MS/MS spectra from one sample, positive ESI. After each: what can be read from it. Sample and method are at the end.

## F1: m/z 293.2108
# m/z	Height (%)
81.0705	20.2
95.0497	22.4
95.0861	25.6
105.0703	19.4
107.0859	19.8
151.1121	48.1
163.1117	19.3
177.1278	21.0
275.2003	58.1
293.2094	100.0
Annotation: Tentative formulas, best first: C18H29O3+ 0.97. Assuming C18H29O3+: fragment formulas: 275.2003 C18H27O2+, 177.1278 C12H17O+, 163.1117 C11H15O+, 151.1121 C10H15O+, 107.0859 C8H11+, 105.0703 C8H9+, 95.0861 C7H11+, 95.0497 C6H7O+, 81.0705 C6H9+. Neutral losses: H2O to 275.2003. Observed at 4.5 min.

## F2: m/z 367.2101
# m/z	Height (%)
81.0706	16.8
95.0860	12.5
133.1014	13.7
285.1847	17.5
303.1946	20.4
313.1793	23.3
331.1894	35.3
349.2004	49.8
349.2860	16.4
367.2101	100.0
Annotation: Tentative formulas, best first: C19H28N4NaO2+ 0.13. Neutral losses: H2O to 349.2004, 2 H2O to 331.1894, 3 H2O to 313.1793, CH2O2 + H2O to 303.1946. By mass alone: 95.0860 C7H11+, 81.0706 C6H9+. Observed at 4.5 min.

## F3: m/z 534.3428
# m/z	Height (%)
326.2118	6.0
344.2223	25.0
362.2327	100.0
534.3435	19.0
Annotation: Tentative formulas, best first: C30H48NO7+ 0.81. Assuming C30H48NO7+: assigned ions: 362.2327 C21H32NO4+, 344.2223 C21H30NO3+, 326.2118 C21H28NO2+. Observed at 4.5 min.

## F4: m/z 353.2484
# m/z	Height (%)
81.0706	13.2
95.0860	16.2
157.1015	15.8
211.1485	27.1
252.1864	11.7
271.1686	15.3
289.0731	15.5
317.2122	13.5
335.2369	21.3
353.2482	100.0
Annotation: Composition C24H33O2+; not identified further. This scan alone may not settle the call. Observed at 4.5 min.
Annotated peaks: m/z 81.0706 C6H9+; m/z 95.0860 C7H11+; m/z 157.1015 C12H13+; m/z 211.1485 C16H19+; m/z 335.2369 C24H31O+ loss of H2O; m/z 353.2482 C24H33O2+ precursor

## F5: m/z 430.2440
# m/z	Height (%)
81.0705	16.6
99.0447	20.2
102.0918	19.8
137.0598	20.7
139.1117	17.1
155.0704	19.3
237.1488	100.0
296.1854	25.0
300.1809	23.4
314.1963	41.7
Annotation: Best ion formula, uncertain: C21H36NO8+. This scan alone may not settle the call. Observed at 4.5 min.
Annotated peaks: m/z 81.0705 C6H9+; m/z 99.0447 C5H7O2+; m/z 102.0918 C5H12NO+; m/z 137.0598 C8H9O2+; m/z 139.1117 C9H15O+; m/z 155.0704 C8H11O3+; m/z 237.1488 C14H21O3+; m/z 300.1809 C15H26NO5+; m/z 314.1963 C16H28NO5+

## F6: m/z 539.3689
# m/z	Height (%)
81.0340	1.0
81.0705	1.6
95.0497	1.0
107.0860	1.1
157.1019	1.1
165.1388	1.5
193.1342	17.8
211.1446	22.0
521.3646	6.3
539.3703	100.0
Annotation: Best ion formula, uncertain: C29H51N2O7+. This scan alone may not settle the call. Observed at 4.5 min.
Annotated peaks: m/z 81.0340 C5H5O+; m/z 81.0705 C6H9+; m/z 95.0497 C6H7O+; m/z 107.0860 C8H11+; m/z 157.1019 C12H13+; m/z 165.1388 C10H17N2+; m/z 193.1342 C11H17N2O+; m/z 211.1446 C11H19N2O2+; m/z 539.3703 C29H51N2O7+ precursor

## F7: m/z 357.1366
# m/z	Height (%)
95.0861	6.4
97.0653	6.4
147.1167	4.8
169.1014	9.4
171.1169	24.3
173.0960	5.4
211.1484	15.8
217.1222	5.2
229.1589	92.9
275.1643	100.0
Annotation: Tentative formulas, best first: C17H25O6S+ 0.79. Top candidate: [M+H]+ of C17H24O6S. Assuming C17H25O6S+: fragments: 275.1643 C17H23O3+, 229.1589 C16H21O+, 217.1222 C14H17O2+, 211.1484 C16H19+, 173.0960 C12H13O+, 171.1169 C13H15+, 169.1014 C13H13+, 147.1167 C11H15+, 97.0653 C6H9O+, 95.0861 C7H11+. Observed at 4.6 min.

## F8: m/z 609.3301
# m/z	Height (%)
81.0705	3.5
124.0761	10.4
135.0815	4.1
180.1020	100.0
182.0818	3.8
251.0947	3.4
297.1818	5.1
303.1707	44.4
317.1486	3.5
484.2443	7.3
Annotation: C33H45N4O7+; most likely C33H44N4O7 as [M+H]+. No structure assigned. Observed at 4.6 min.
Chance of each structure for C33H44N4O7 [M+H]+: 30% CCC1=C(C)C(Cc2[nH]c(Cc3[nH]c(CC4NC(=O)C(C)=C4CCO)c(C)c3CCC(=O)O)c(CCC(=O)O)c2C)NC1=O; 4% CC=C1C(=O)NC(Cc2[nH]c(Cc3[nH]c(=CC4NC(=O)C(C)C4CC)c(=CO)c3CCC(=O)O)c(CCC(=O)O)c2C)C1C; 4% CCC1C(=O)NC(Cc2[nH]c(Cc3[nH]c(C=C4NC(=O)C(C)C4CC)c(C)c3CCC(=O)O)c(CCC(=O)O)c2C)C1=CO; 62% other
Annotated peaks: m/z 124.0761 C7H10NO+; m/z 135.0815 C9H11O+; m/z 180.1020 C10H14NO2+; m/z 297.1818 C15H25N2O4+; m/z 303.1707 C17H23N2O3+; m/z 484.2443 C26H34N3O6+

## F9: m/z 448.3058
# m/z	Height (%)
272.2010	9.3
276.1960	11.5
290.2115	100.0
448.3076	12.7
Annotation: Composition C26H42NO5+; not identified further. This scan alone may not settle the call. Observed at 4.6 min.
Annotated peaks: m/z 272.2010 C18H26NO+; m/z 276.1960 C17H26NO2+; m/z 290.2115 C18H28NO2+; m/z 448.3076 C26H42NO5+ precursor

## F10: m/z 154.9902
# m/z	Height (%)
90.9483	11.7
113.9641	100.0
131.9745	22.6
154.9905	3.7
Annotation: Reads as inorganic or metal-containing ion. Observed at 4.7 min.

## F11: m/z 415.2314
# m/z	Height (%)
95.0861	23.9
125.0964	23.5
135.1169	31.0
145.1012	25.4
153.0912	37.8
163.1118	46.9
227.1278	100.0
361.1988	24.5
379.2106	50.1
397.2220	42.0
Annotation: Best ion formula, uncertain: C21H35O8+. Observed at 4.7 min.
Annotated peaks: m/z 95.0861 C7H11+; m/z 125.0964 C8H13O+; m/z 135.1169 C10H15+; m/z 145.1012 C11H13+; m/z 153.0912 C9H13O2+; m/z 163.1118 C11H15O+; m/z 227.1278 C12H19O4+; m/z 397.2220 C21H33O7+ loss of H2O

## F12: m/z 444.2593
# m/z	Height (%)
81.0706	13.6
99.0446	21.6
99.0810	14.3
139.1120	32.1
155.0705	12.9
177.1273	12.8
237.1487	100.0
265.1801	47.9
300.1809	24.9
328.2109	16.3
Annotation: Composition C22H38NO8+; not identified further. This scan alone may not settle the call. Observed at 4.7 min.
Annotated peaks: m/z 81.0706 C6H9+; m/z 99.0446 C5H7O2+; m/z 99.0810 C6H11O+; m/z 139.1120 C9H15O+; m/z 155.0705 C8H11O3+; m/z 177.1273 C12H17O+; m/z 237.1487 C14H21O3+; m/z 265.1801 C16H25O3+; m/z 300.1809 C15H26NO5+

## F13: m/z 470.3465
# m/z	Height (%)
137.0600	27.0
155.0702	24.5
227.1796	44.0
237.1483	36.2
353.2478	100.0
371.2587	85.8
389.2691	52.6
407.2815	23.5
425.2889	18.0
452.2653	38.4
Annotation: Best ion formula, uncertain: C26H48NO6+. Observed at 4.7 min.
Annotated peaks: m/z 137.0600 C8H9O2+; m/z 155.0702 C8H11O3+; m/z 227.1796 C17H23+; m/z 237.1483 C14H21O3+; m/z 353.2478 C24H33O2+; m/z 371.2587 C24H35O3+ loss of C2H13NO3; m/z 389.2691 C24H37O4+ loss of C2H11NO2; m/z 407.2815 C24H39O5+ loss of C2H9NO

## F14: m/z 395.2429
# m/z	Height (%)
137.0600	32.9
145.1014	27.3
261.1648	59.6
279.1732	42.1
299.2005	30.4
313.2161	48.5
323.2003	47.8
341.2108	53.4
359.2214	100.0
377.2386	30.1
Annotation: C22H35O6+; most likely C22H34O6 as [M+H]+. No structure assigned. Observed at 4.7 min.
Annotated peaks: m/z 137.0600 C8H9O2+; m/z 145.1014 C11H13+; m/z 261.1648 C20H21+; m/z 299.2005 C20H27O2+ loss of C2H8O4; m/z 313.2161 C21H29O2+ loss of CH6O4; m/z 323.2003 C22H27O2+ loss of H8O4

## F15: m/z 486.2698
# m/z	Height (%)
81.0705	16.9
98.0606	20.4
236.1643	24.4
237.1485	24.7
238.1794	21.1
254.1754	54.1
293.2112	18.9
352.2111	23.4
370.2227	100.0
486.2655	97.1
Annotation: By mass alone: 98.0606 C5H8NO+, 81.0705 C6H9+. Observed at 4.8 min.

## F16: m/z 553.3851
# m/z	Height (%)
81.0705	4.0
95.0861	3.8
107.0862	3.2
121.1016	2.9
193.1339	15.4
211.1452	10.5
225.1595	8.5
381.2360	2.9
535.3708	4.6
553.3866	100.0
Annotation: Best ion formula, uncertain: C30H53N2O7+. Observed at 4.8 min.
Chance of each structure for C30H49NO7 [M+NH4]+: 40% C=CC=CC(C)C(OC(N)=O)C(C)C(O)C(C)CC(C)=CC(C)C(O)C(C)C=CC(O)CC1CCC(=O)O1; 60% other
Annotated peaks: m/z 81.0705 C6H9+; m/z 95.0861 C7H11+; m/z 107.0862 C8H11+; m/z 193.1339 C11H17N2O+; m/z 211.1452 C11H19N2O2+; m/z 225.1595 C12H21N2O2+; m/z 553.3866 C30H53N2O7+ precursor

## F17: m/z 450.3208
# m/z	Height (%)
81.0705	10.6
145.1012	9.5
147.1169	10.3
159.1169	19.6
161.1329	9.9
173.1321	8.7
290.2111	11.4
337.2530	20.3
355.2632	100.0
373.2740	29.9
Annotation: C26H44NO5+; most likely C26H40O5 as [M+NH4]+. No structure assigned. Observed at 4.8 min.
Chance of each structure for C26H40O5 [M+NH4]+: 10% CC(=O)OC1CCC2(C)C(CC(=O)C3C2CCC2(C)C(C(C)CCC(=O)O)CCC32)C1; 4% CC(=O)OC1CCC2(C)C(C1)C(=O)CC1C2CCC2(C)C(C(C)CCC(=O)O)CCC12 (in silico); 86% other
Annotated peaks: m/z 81.0705 C6H9+; m/z 145.1012 C11H13+; m/z 147.1169 C11H15+; m/z 159.1169 C12H15+; m/z 161.1329 C12H17+; m/z 173.1321 C13H17+; m/z 337.2530 C24H33O+; m/z 355.2632 C24H35O2+ loss of C2H9NO3; m/z 373.2740 C24H37O3+ loss of C2H7NO2

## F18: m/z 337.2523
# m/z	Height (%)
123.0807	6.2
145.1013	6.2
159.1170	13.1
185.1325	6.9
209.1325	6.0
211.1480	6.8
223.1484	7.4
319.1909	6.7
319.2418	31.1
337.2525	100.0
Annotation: Best ion formula, uncertain: C24H33O+. May be an in-source fragment. Observed at 4.8 min.
Annotated peaks: m/z 123.0807 C8H11O+; m/z 145.1013 C11H13+; m/z 159.1170 C12H15+; m/z 185.1325 C14H17+; m/z 209.1325 C16H17+; m/z 211.1480 C16H19+; m/z 223.1484 C17H19+; m/z 337.2525 C24H33O+ precursor

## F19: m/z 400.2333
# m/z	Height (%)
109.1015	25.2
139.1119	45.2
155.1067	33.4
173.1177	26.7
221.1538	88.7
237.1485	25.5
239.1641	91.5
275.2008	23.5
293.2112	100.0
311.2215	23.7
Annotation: Best ion formula, uncertain: C20H34NO7+. Another ion of the same compound would help confirm this. Observed at 4.9 min.
Annotated peaks: m/z 109.1015 C8H13+; m/z 139.1119 C9H15O+; m/z 155.1067 C9H15O2+; m/z 173.1177 C9H17O3+; m/z 221.1538 C14H21O2+; m/z 237.1485 C14H21O3+; m/z 239.1641 C14H23O3+; m/z 275.2008 C18H27O2+; m/z 293.2112 C18H29O3+; m/z 311.2215 C18H31O4+ loss of C2H3NO3

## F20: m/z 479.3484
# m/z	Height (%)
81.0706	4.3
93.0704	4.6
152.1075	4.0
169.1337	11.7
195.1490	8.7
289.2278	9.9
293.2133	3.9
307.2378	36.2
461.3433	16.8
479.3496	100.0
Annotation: By mass alone: 169.1337 C9H17N2O+, 152.1075 C9H14NO+, 93.0704 C7H9+. Observed at 4.9 min.

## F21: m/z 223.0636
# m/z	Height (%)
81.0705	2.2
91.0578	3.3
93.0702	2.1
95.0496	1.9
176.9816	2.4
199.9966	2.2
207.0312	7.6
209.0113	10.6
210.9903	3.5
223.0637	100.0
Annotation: Likely chromium adduct ion: CrC7H18NO2Na+. Observed at 4.9 min.

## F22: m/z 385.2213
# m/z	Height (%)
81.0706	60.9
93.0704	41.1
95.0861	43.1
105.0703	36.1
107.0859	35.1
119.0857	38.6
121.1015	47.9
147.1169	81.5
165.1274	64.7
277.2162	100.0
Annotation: Tentative formulas, best first: C20H33O7+ 0.58. Assuming C20H33O7+: assigned ions: 277.2162 C18H29O2+, 165.1274 C11H17O+, 147.1169 C11H15+, 119.0857 C9H11+, 107.0859 C8H11+, 105.0703 C8H9+, 95.0861 C7H11+, 93.0704 C7H9+, 81.0706 C6H9+. Observed at 4.9 min.

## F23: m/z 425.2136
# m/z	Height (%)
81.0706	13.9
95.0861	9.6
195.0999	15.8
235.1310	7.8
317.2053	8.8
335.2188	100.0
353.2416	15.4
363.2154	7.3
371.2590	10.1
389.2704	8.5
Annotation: By mass alone: 95.0861 C7H11+, 81.0706 C6H9+. Observed at 4.9 min.

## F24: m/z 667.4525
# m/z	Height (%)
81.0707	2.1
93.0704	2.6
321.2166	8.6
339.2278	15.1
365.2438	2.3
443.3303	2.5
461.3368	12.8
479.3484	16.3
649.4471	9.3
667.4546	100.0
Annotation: By mass alone: 93.0704 C7H9+. Observed at 4.9 min.

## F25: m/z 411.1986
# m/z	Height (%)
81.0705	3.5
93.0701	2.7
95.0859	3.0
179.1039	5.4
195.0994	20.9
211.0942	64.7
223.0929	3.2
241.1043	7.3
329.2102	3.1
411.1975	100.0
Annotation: C19H32NaO8+; most likely C19H32O8 as [M+Na]+. No structure assigned. Observed at 4.9 min.
Chance of each structure for C19H32O8 [M+Na]+: 11% 9-(8-carboxyoctanoyloxymethoxy)-9-oxononanoic acid, O=C(O)CCCCCCCC(=O)OCOC(=O)CCCCCCCC(=O)O; 89% other
Annotated peaks: m/z 81.0705 C6H9+; m/z 93.0701 C7H9+; m/z 95.0859 C7H11+; m/z 179.1039 C9H16NaO2+; m/z 195.0994 C9H16NaO3+; m/z 211.0942 C9H16NaO4+; m/z 411.1975 C19H32NaO8+ precursor

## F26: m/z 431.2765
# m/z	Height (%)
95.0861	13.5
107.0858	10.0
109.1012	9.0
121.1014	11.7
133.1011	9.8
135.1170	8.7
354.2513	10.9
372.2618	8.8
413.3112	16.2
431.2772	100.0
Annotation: C24H40NaO5+; most likely C24H40O5 as [M+Na]+. No structure assigned. This scan alone may not settle the call. Observed at 5.0 min.
Annotated peaks: m/z 95.0861 C7H11+; m/z 107.0858 C8H11+; m/z 109.1012 C8H13+; m/z 135.1170 C10H15+; m/z 431.2772 C24H40NaO5+ precursor

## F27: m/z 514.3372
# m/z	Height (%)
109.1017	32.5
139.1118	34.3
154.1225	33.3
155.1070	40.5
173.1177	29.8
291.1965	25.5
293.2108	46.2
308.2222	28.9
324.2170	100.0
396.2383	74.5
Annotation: Best ion formula, uncertain: C27H48NO8+. Observed at 5.0 min.
Annotated peaks: m/z 109.1017 C8H13+; m/z 139.1118 C9H15O+; m/z 154.1225 C9H16NO+; m/z 155.1070 C9H15O2+; m/z 173.1177 C9H17O3+; m/z 291.1965 C18H27O3+; m/z 308.2222 C18H30NO3+; m/z 324.2170 C18H30NO4+; m/z 396.2383 C21H34NO6+

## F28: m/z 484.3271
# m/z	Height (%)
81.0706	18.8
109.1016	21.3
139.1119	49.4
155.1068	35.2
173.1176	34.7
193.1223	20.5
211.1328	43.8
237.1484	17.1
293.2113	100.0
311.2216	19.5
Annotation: Tentative formulas, best first: C26H46NO7+ 0.85. Assuming C26H46NO7+: main product ions: 311.2216 C18H31O4+, 293.2113 C18H29O3+, 237.1484 C14H21O3+, 211.1328 C12H19O3+, 193.1223 C12H17O2+, 173.1176 C9H17O3+, 155.1068 C9H15O2+, 139.1119 C9H15O+, 109.1016 C8H13+, 81.0706 C6H9+. Observed at 5.0 min.

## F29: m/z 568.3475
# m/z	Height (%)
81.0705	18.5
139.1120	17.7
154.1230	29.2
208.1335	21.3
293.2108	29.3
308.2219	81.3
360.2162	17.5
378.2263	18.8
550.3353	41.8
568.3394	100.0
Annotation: By mass alone: 154.1230 C9H16NO+, 139.1120 C9H15O+, 81.0705 C6H9+. Observed at 5.1 min.

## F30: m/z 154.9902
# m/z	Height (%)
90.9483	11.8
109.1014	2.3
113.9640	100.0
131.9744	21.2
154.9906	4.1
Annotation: Likely iron adduct ion: FeC4H7N2O+. Observed at 5.1 min.

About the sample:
Species: Mus musculus
Mass spectrometer: Q Exactive
Preparation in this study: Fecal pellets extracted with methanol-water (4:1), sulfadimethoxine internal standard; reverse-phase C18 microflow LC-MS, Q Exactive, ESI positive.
Time: day 61
Material: feces
Method: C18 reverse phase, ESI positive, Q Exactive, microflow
Extract: methanol-water (4:1)
Health: healthy
Treatment: iron-supplemented diet (0.6% Fe)
Project: 09182020 Mouse diet study microflow
